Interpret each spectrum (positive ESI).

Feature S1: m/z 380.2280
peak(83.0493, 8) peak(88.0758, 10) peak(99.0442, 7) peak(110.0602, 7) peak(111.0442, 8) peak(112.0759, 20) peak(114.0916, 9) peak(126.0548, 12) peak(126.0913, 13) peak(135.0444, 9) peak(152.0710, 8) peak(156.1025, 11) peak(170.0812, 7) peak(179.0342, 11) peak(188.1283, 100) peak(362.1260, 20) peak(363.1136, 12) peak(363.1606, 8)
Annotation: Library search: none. No confident formula. Small ions: 170.0812 C8H12NO3+, 156.1025 C8H14NO2+, 152.0710 C8H10NO2+, 126.0913 C7H12NO+, 126.0548 C6H8NO2+, 114.0916 C6H12NO+, 112.0759 C6H10NO+, 111.0442 C6H7O2+, 110.0602 C6H8NO+, 99.0442 C5H7O2+, 88.0758 C4H10NO+, 83.0493 C5H7O+. Elutes at 151 s.

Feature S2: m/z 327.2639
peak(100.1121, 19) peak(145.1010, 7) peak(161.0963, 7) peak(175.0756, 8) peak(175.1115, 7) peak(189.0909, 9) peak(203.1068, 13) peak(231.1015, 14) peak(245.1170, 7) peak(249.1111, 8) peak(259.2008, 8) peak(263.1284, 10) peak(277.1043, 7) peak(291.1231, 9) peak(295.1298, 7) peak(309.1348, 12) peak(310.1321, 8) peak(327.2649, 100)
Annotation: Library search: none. No confident formula. Small ions: 100.1121 C6H14N+. Elutes at 281 s.

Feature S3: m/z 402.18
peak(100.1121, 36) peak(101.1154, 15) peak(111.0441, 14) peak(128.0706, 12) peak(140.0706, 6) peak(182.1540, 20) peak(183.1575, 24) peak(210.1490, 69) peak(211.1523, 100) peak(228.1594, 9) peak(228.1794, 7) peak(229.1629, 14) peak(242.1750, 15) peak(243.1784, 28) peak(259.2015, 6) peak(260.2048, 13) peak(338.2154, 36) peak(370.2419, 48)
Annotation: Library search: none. No confident formula. Small ions: 140.0706 C7H10NO2+, 128.0706 C6H10NO2+, 111.0441 C6H7O2+, 100.1121 C6H14N+. Elutes at 379 s.

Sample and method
Source given for the study: environmental samples
Instrument: Q Exactive
Study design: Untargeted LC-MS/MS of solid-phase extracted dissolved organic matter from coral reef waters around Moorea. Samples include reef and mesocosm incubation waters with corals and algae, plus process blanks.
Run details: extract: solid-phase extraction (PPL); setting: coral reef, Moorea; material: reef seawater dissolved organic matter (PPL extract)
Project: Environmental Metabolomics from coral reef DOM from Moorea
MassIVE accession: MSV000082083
